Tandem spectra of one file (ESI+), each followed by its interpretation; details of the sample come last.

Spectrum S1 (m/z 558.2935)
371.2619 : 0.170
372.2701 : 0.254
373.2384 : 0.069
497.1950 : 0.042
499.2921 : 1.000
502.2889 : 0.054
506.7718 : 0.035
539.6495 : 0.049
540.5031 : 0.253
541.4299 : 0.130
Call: Likely the lipid LPC 18:2 (C26H50NO7P, [M+K]+). Another ion of the same compound would help confirm this. (p = 0.82). Elutes at 7.0 min.
Peak assignments: 499.2921: C25H49KO5P+ (loss of CHNO2)

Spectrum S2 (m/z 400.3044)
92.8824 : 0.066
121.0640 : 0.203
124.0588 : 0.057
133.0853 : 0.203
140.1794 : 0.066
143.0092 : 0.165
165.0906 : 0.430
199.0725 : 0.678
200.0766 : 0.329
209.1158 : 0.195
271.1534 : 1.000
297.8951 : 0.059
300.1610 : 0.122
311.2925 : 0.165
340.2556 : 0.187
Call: [M+NH4]+ of C22H38O5, probably Triton X-45(n=4), CC(C)(C)CC(C)(C)c1ccc(OCCOCCOCCOCCO)cc1. Likely class: Benzene and substituted derivatives. (p = 0.71). Elutes at 6.3 min.
Candidates for C22H38O5 [M+NH4]+, with the chance of each: Triton X-45(n=4), CC(C)(C)CC(C)(C)c1ccc(OCCOCCOCCOCCO)cc1 (0.71); none of these (0.29)
Peak assignments: 121.0640: C8H9O+; 165.0906: C10H13O2+; 209.1158: C12H17O3+ (loss of C10H25NO2); 271.1534: C14H23O5+ (loss of C8H19N); 311.2925: C20H39O2+ (loss of C2H3NO3)

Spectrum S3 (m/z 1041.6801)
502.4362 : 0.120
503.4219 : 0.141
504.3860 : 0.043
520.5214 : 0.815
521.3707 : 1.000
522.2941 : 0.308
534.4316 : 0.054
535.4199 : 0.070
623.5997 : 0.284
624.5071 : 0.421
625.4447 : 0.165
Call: Ion formula probably C52H101N2O14P2+. The selected precursor is its M+2 isotope peak. Elutes at 6.9 min.

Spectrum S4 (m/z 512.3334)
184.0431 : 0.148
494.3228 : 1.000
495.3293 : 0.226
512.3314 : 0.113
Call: Ion formula probably C24H51NO8P+. Another ion of the same compound would help confirm this. (p = 0.71). Elutes at 6.7 min.
Peak assignments: 494.3228: C24H49NO7P+ (loss of H2O); 512.3314: C24H51NO8P+ (precursor)

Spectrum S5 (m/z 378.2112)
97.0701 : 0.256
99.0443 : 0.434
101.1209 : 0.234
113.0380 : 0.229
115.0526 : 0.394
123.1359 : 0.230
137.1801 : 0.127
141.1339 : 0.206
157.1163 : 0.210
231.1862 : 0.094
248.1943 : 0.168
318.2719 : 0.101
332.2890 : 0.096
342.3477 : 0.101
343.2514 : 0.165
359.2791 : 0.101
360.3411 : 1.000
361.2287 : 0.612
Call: Fragments with one fitting formula: 113.0380 C9H5+, 99.0443 C5H7O2+. Elutes at 6.9 min.

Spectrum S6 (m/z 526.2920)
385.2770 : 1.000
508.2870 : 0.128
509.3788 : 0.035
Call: Ion formula probably C27H45NO7P+. This scan alone may not settle the call. Elutes at 6.6 min.

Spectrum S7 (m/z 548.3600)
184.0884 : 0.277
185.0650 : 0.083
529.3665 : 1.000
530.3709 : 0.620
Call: Composition C28H53NO7P+; not identified further. The selected precursor is its M+2 isotope peak. Elutes at 7.3 min.

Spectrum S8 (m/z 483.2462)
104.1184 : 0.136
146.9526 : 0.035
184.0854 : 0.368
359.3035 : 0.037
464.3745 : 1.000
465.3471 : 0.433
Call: Ion formula probably C23H41NaO7P+. Another ion of the same compound would help confirm this. Elutes at 6.9 min.

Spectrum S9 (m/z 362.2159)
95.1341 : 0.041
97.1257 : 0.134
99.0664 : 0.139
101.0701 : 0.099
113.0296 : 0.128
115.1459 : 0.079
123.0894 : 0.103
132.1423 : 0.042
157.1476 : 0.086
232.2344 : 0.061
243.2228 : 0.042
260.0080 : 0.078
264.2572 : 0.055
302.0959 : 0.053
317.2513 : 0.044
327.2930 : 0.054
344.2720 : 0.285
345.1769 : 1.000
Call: Composition C17H32NO7+; not identified further. This scan alone may not settle the call. Elutes at 7.1 min.

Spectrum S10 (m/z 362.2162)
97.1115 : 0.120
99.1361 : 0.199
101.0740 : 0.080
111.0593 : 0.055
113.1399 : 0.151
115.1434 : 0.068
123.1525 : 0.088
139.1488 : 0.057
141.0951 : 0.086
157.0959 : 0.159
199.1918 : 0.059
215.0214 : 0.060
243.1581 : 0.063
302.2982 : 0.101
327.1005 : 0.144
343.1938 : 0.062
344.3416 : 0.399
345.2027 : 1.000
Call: Composition C17H32NO7+; not identified further. This scan alone may not settle the call. Elutes at 7.4 min.

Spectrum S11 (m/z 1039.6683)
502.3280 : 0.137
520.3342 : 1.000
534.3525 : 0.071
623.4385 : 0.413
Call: Ion formula probably C52H101N2O14P2+. This scan alone may not settle the call. Some main peaks are unassigned, so the spectrum may be mixed. Elutes at 6.9 min.

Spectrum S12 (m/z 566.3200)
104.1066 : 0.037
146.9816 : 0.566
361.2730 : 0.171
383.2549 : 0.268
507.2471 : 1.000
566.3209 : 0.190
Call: Likely the lipid LPC 20:4 (C28H50NO7P, [M+Na]+). (p = 0.85). Elutes at 6.6 min.
Peak assignments: 146.9816: C2H5NaO4P+; 361.2730: C23H37O3+; 507.2471: C25H41NaO7P+ (loss of C3H9N); 566.3209: C28H50NNaO7P+ (precursor)

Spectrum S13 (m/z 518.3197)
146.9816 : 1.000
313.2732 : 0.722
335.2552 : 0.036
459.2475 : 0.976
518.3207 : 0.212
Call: Tentatively the lipid LPC 16:0 (C24H50NO7P, [M+Na]+). (p = 0.64). Elutes at 7.3 min.
Peak assignments: 146.9816: C2H5NaO4P+; 313.2732: C19H37O3+; 459.2475: C21H41NaO7P+ (loss of C3H9N); 518.3207: C24H50NNaO7P+ (precursor)

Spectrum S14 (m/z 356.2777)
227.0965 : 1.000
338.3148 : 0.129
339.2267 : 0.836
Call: Composition C20H38NO4+; not identified further. This scan alone may not settle the call. Some main peaks are unassigned, so the spectrum may be mixed. Elutes at 6.5 min.

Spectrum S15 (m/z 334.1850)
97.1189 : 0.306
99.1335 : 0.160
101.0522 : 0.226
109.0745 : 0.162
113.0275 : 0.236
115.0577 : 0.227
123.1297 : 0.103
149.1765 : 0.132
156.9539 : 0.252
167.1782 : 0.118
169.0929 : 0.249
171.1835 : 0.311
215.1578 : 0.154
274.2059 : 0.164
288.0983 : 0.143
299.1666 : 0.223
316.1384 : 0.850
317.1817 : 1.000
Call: Composition C15H28NO7+; not identified further. This scan alone may not settle the call. Elutes at 7.1 min.

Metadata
Organism or sample type: Homo sapiens
Acquired on: LTQ Velos ETD
Material: blood plasma
Method: LC-MS/MS lipidomics, positive mode
Data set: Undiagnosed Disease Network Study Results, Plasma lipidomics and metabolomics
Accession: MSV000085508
